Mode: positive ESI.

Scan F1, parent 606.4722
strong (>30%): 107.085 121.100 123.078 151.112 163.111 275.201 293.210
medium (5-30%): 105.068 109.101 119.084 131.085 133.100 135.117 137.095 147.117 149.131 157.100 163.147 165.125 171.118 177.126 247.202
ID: Best ion formula, uncertain: C36H64NO6+. Confidence 0.59. Retention time: 15.6 min.
Assigned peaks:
293.210: C18H29O3+
275.201: C18H27O2+
177.126: C12H17O+
165.125: C11H17O+
163.147: C12H19+
163.111: C11H15O+
157.100: C12H13+
151.112: C10H15O+
149.131: C11H17+
147.117: C11H15+
137.095: C9H13O+
135.117: C10H15+
131.085: C10H11+
119.084: C9H11+
109.101: C8H13+
107.085: C8H11+

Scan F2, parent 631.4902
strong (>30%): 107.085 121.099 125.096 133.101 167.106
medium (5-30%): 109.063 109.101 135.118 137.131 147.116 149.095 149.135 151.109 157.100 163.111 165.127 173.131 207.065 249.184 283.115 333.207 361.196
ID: Small ions: 109.101 C8H13+. Ranked ion formulas (unconfirmed): C39H67O6+, score 0.33; C37H68NaO6+, score 0.11. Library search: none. Retention time: 15.6 min.

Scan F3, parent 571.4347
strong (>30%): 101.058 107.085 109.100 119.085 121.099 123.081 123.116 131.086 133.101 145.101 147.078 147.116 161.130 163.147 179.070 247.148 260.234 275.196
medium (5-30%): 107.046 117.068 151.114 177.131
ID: Small ions: 163.147 C12H19+, 145.101 C11H13+, 131.086 C10H11+, 123.116 C9H15+, 123.081 C8H11O+, 107.085 C8H11+. No formula scored well. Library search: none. Retention time: 15.6 min.

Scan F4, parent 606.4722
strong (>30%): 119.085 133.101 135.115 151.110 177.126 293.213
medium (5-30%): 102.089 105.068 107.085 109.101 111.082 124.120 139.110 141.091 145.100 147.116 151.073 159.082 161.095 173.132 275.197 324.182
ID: Best ion formula, uncertain: C36H64NO6+. Confidence 0.57. Retention time: 15.6 min.
Assigned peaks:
324.182: C17H26NO5+
275.197: C18H27O2+
177.126: C12H17O+
173.132: C13H17+
161.095: C11H13O+
151.110: C10H15O+
147.116: C11H15+
145.100: C11H13+
141.091: C8H13O2+
135.115: C10H15+
119.085: C9H11+
109.101: C8H13+
107.085: C8H11+
105.068: C8H9+

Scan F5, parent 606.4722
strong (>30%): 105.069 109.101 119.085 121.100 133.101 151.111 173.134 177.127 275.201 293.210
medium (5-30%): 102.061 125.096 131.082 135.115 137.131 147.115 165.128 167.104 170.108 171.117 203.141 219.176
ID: Small ions: 171.117 C13H15+, 165.128 C11H17O+, 109.101 C8H13+. No formula scored well. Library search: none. Retention time: 15.7 min.

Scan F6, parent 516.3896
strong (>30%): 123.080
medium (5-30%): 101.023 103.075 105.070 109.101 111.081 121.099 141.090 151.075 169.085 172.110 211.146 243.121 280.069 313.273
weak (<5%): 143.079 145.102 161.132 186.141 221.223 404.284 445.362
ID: Ranked ion formulas (unconfirmed): C28H54NO7+, score 0.59. Under C28H54NO7+: main product ions: 313.273 C19H37O3+, 243.121 C12H19O5+, 211.146 C16H19+, 172.110 C12H14N+, 169.085 C9H13O3+, 151.075 C9H11O2+, 145.102 C11H13+, 141.090 C8H13O2+, 123.080 C8H11O+, 111.081 C7H11O+, 109.101 C8H13+, 105.070 C8H9+, 103.075 C5H11O2+, 101.023 C4H5O3+. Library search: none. Retention time: 15.5 min.

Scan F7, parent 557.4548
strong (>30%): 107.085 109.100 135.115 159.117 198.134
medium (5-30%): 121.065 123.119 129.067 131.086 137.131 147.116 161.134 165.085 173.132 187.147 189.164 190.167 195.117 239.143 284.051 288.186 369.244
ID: Best ion formula, uncertain: C36H61O4+. Retention time: 15.5 min.

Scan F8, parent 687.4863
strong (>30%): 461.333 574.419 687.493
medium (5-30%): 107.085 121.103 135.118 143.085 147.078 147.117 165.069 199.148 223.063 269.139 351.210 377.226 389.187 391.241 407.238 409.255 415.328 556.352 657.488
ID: Small ions: 147.117 C11H15+, 135.118 C10H15+. No formula scored well. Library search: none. Retention time: 15.6 min.

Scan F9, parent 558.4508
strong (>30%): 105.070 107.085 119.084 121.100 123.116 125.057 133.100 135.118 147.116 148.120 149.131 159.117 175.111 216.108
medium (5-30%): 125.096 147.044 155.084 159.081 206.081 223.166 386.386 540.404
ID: Best ion formula, uncertain: C35H60NO4+. Confidence 0.54. Retention time: 15.6 min.
Assigned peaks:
206.081: C11H12NO3+
175.111: C12H15O+
159.117: C12H15+
159.081: C11H11O+
155.084: C12H11+
149.131: C11H17+
147.116: C11H15+
147.044: C9H7O2+
125.096: C8H13O+
123.116: C9H15+
119.084: C9H11+
107.085: C8H11+
105.070: C8H9+

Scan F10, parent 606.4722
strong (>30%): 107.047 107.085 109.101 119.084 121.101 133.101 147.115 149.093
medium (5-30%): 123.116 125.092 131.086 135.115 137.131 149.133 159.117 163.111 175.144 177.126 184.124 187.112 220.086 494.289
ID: Best ion formula, uncertain: C36H64NO6+. This scan alone may not settle the call. Confidence 0.71. Retention time: 15.6 min.
Assigned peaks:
187.112: C13H15O+
177.126: C12H17O+
163.111: C11H15O+
159.117: C12H15+
147.115: C11H15+
137.131: C10H17+
131.086: C10H11+
123.116: C9H15+
119.084: C9H11+
109.101: C8H13+
107.085: C8H11+

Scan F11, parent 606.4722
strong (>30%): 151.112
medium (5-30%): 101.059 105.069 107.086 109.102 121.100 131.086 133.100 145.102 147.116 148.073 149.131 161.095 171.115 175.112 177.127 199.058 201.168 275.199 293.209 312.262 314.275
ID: Best ion formula, uncertain: C36H64NO6+. Confidence 0.57. Retention time: 15.6 min.
Assigned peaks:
293.209: C18H29O3+
275.199: C18H27O2+
199.058: C9H11O5+
177.127: C12H17O+
175.112: C12H15O+
171.115: C13H15+
161.095: C11H13O+
151.112: C10H15O+
149.131: C11H17+
147.116: C11H15+
145.102: C11H13+
131.086: C10H11+
109.102: C8H13+
107.086: C8H11+
105.069: C8H9+
101.059: C5H9O2+

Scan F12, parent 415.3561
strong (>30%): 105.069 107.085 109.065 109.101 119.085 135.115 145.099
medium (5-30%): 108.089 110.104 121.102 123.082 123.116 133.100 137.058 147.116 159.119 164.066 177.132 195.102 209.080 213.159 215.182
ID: Best ion formula, uncertain: C28H47O2+. Confidence 0.85. Retention time: 15.6 min.
Assigned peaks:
147.116: C11H15+
137.058: C8H9O2+
135.115: C10H15+
123.116: C9H15+
119.085: C9H11+
109.101: C8H13+
109.065: C7H9O+
107.085: C8H11+
105.069: C8H9+
Candidates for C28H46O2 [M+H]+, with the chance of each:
Cholesterol Formate, CC(C)CCCC(C)C1CCC2C3CC=C4CC(OC=O)CCC4(C)C3CCC12C (18%)
24-methylene-cholest-5-en-3beta,19-diol, C=C(CCC(C)C1CCC2C3CC=C4CC(O)CCC4(CO)C3CCC12C)C(C)C (6%)
24-methylenecholest-4-ene-3beta,6beta-diol, C=C(CCC(C)C1CCC2C3CC(O)C4=CC(O)CCC4(C)C3CCC12C)C(C)C (6%)
not listed (70%)

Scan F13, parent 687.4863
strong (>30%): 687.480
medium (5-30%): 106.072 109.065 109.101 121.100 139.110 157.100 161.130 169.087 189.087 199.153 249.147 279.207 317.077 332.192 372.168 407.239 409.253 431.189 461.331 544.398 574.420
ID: Small ions: 157.100 C12H13+, 109.101 C8H13+. No formula scored well. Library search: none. Retention time: 15.6 min.

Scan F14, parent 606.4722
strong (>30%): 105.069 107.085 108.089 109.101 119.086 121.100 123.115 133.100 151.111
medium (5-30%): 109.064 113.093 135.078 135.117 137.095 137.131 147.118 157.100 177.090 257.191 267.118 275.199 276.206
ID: Best ion formula, uncertain: C36H64NO6+. This scan alone may not settle the call. Confidence 0.73. Retention time: 15.6 min.
Assigned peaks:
275.199: C18H27O2+
257.191: C18H25O+
177.090: C11H13O2+
157.100: C12H13+
151.111: C10H15O+
137.131: C10H17+
137.095: C9H13O+
135.117: C10H15+
123.115: C9H15+
119.086: C9H11+
109.101: C8H13+
109.064: C7H9O+
107.085: C8H11+
105.069: C8H9+

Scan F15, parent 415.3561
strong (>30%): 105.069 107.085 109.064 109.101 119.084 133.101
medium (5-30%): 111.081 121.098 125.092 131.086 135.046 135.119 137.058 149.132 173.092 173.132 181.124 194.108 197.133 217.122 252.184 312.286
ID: Best ion formula, uncertain: C28H47O2+. Confidence 0.87. Retention time: 15.6 min.
Assigned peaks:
217.122: C14H17O2+
197.133: C15H17+
173.132: C13H17+
149.132: C11H17+
137.058: C8H9O2+
131.086: C10H11+
119.084: C9H11+
111.081: C7H11O+
109.101: C8H13+
109.064: C7H9O+
107.085: C8H11+
105.069: C8H9+

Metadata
Species: Oldenlandia diffusa
Acquired on: 6545 Q-TOF LC/MS
Preparation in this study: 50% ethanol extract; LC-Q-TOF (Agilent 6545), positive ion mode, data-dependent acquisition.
Material: herbal medicine (traditional Chinese medicine) extract
Extract: 50% ethanol
Project: TCM BHSSC 50% EtOH extract Positive ion data
